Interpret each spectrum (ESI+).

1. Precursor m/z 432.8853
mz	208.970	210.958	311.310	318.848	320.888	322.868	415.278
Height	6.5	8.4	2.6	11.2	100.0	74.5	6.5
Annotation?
Likely inorganic or metal-containing ion. A better scan would help confirm this. Confidence 0.78. Retention time: 32.6 min.

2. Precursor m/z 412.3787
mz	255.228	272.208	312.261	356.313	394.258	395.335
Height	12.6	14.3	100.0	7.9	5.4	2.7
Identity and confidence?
Ion formula probably C25H50NO3+. A better scan would help confirm this. Much of the strong signal is not assigned to this ion. Retention time: 31.7 min.

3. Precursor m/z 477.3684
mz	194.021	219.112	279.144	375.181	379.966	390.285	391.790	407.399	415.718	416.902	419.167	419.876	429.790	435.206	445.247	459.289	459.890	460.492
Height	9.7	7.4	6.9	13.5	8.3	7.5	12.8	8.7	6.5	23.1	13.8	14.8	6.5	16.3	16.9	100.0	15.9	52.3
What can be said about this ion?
Ion formula probably C28H49N2O4+. A better scan would help confirm this. Retention time: 34.2 min.

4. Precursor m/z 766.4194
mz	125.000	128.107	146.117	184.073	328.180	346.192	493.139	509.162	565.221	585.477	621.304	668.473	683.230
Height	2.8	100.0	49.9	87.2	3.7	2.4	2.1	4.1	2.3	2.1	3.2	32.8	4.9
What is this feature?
Small ions: 146.117 C7H16NO2+, 128.107 C7H14NO+. Retention time: 33.6 min.

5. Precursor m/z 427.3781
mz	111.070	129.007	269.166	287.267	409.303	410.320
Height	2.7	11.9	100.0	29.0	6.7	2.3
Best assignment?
Composition C26H51O4+; not identified further. A better scan would help confirm this. Much of the strong signal is not assigned to this ion. Retention time: 32.9 min.

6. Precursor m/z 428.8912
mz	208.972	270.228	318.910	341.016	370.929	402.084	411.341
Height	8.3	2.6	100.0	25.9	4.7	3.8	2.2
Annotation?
Composition C9H16Cl6O4P+; not identified further. A better scan would help confirm this. Much of the strong signal is not assigned to this ion. Retention time: 32.0 min.

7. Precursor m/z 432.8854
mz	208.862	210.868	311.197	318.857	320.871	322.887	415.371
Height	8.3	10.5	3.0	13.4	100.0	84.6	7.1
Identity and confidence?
Likely inorganic or metal-containing ion. Confidence 0.80. Retention time: 31.5 min.

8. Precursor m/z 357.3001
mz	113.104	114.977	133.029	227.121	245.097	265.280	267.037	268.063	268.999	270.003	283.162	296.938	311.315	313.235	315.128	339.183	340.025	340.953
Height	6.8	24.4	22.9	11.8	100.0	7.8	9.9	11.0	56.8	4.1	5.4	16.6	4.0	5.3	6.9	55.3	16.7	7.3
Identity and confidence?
Ion formula probably C21H41O4+. A better scan would help confirm this. Much of the strong signal is not assigned to this ion. Retention time: 32.8 min.

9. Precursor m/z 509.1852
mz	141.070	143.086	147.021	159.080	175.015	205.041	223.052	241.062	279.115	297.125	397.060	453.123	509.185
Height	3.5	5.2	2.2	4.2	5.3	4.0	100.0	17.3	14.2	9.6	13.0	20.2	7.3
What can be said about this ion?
Likely metal adduct ion. Confidence 0.66. Retention time: 33.3 min.

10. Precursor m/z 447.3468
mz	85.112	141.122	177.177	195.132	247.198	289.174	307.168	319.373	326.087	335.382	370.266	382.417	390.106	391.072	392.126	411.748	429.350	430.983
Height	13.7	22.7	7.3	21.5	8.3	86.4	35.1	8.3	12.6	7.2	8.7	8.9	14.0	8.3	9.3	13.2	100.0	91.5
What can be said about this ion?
Ion formula probably C28H47O4+. Much of the strong signal is not assigned to this ion. Retention time: 34.5 min.

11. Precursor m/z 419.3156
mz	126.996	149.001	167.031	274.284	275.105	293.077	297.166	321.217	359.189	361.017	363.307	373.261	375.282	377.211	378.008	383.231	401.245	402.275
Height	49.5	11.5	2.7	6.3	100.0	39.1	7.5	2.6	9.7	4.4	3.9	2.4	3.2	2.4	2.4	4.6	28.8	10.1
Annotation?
Composition C26H43O4+; not identified further. A better scan would help confirm this. Much of the strong signal is not assigned to this ion. Retention time: 31.8 min.

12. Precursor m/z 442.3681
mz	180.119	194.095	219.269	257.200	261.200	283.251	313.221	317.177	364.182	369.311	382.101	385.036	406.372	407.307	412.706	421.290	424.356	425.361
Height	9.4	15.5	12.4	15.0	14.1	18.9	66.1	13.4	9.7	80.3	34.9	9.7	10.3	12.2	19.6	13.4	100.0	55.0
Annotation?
Ion formula probably C29H48NO2+. Retention time: 31.4 min.

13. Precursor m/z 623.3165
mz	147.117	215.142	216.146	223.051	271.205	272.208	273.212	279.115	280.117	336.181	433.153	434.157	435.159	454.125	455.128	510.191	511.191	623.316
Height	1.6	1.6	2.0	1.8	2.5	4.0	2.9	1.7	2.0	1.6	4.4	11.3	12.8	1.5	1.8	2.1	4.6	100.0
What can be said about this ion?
Ion formula probably C33H51O7P2+. The selected precursor is its M+2 isotope peak. Retention time: 34.3 min.

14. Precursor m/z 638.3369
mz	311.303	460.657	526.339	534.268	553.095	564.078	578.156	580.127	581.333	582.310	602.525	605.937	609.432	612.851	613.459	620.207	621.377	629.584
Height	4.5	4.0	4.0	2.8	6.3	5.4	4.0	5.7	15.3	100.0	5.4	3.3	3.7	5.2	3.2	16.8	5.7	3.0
annotation	-	-	-	-	-	-	-	-	-	C30H50NO6P2+ loss of C3H4O	-	-	-	-	-	-	-	-
Identity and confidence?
Ion formula probably C33H54NO7P2+. This ion alone may not settle the call. Confidence 0.88. Retention time: 35.1 min.

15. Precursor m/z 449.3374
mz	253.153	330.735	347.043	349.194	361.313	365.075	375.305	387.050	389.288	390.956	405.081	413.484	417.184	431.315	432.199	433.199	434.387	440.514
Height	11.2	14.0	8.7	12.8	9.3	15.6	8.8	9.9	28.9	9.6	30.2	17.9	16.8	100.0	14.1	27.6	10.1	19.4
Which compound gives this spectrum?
Ion formula probably C26H45N2O4+. A better scan would help confirm this. Retention time: 32.0 min.

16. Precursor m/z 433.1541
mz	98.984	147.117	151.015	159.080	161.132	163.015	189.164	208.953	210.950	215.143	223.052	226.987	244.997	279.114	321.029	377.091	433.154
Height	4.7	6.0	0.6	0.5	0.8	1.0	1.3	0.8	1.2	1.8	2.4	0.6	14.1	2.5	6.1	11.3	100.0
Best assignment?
Candidate ion formulas, none certain: C24H27NaO4P+, score 0.16. Mass differences fit C4H8 to 377.091. Small ions: 161.132 C12H17+, 147.117 C11H15+. Retention time: 33.6 min.

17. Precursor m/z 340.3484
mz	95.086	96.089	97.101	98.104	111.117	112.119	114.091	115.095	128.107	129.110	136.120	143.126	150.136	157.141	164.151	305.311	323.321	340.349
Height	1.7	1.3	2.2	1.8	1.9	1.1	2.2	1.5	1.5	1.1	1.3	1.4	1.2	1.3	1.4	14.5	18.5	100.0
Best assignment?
Mass differences fit NH3 to 323.321, H2O + NH3 to 305.311. Small ions: 114.091 C6H12NO+, 111.117 C8H15+, 97.101 C7H13+, 95.086 C7H11+. Retention time: 34.5 min.

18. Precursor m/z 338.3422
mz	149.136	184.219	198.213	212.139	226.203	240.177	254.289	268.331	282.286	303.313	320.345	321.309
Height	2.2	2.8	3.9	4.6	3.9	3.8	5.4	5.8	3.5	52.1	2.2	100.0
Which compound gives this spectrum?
Ion formula probably C22H44NO+. A better scan would help confirm this. Much of the strong signal is not assigned to this ion. Retention time: 35.2 min.

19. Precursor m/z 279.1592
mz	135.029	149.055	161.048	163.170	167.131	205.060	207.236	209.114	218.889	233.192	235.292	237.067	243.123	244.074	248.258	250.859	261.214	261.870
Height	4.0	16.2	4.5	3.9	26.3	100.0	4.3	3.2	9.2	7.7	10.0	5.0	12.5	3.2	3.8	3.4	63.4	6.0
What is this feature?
Composition C16H23O4+; not identified further. A better scan would help confirm this. Much of the strong signal is not assigned to this ion. Retention time: 32.1 min.

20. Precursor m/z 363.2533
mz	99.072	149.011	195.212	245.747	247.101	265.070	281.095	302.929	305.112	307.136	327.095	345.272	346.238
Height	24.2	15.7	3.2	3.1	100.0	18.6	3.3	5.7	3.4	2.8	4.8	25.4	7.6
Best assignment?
Composition C22H35O4+; not identified further. A better scan would help confirm this. Much of the strong signal is not assigned to this ion. Retention time: 32.4 min.

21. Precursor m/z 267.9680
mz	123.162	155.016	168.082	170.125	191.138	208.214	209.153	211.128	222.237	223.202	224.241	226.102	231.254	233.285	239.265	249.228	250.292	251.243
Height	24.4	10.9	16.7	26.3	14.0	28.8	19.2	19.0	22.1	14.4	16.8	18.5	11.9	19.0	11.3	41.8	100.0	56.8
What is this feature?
Likely inorganic or metal-containing ion. A better scan would help confirm this. Confidence 0.78. Retention time: 32.1 min.

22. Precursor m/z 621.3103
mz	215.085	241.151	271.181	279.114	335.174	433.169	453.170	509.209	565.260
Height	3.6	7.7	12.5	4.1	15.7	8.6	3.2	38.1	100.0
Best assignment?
Composition C33H51O7P2+; not identified further. A better scan would help confirm this. Retention time: 34.0 min.

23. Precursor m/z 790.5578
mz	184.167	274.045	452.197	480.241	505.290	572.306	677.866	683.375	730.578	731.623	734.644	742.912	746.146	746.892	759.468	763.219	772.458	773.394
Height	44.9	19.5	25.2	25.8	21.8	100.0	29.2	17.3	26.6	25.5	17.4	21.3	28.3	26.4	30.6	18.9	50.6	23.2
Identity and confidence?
Ion formula probably C42H81NO10P+. A better scan would help confirm this. Retention time: 33.7 min.

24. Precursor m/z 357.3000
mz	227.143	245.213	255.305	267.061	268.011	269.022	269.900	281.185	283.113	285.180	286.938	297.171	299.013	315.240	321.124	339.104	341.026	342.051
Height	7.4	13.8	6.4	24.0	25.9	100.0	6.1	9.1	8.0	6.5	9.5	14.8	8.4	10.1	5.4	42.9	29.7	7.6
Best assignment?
Ion formula probably C21H41O4+. A better scan would help confirm this. Retention time: 34.3 min.

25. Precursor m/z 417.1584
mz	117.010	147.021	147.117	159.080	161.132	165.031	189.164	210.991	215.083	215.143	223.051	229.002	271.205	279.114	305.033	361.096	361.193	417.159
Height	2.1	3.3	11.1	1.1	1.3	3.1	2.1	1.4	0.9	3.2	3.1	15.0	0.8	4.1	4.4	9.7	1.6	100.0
annotation	-	C5H8O3P+	C11H15+	C11H11O+	C12H17+	-	C14H21+	C5H9O5P2+	C10H16O3P+	C15H19O+	C11H12O3P+	C5H11O6P2+	-	C15H20O3P+	C11H15O6P2+	C15H23O6P2+ loss of C4H8	-	precursor
Annotation?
[M+H]+ of C19H30O6P2; a weak lead is CC(C)(C)c1ccc(OP2OCC3(COP(O)OC3)CO2)c(C(C)(C)C)c1 or something close to it. Confidence 0.51. Retention time: 33.7 min.
Ranked candidates for C19H30O6P2 [M+H]+: CC(C)(C)c1ccc(OP2OCC3(COP(O)OC3)CO2)c(C(C)(C)C)c1 35%; none of these 65%

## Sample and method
Source: Homo sapiens
Mass spectrometer: LTQ Orbitrap Velos
Preparation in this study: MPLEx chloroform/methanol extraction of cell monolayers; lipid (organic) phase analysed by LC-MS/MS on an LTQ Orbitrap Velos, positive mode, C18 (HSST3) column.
Time: 0 h
Method: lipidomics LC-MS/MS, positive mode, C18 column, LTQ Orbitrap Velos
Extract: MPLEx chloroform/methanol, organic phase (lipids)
Treatment: mock infection
Material: cultured lung cells, lipid extract
Strain: Calu-3
Dataset: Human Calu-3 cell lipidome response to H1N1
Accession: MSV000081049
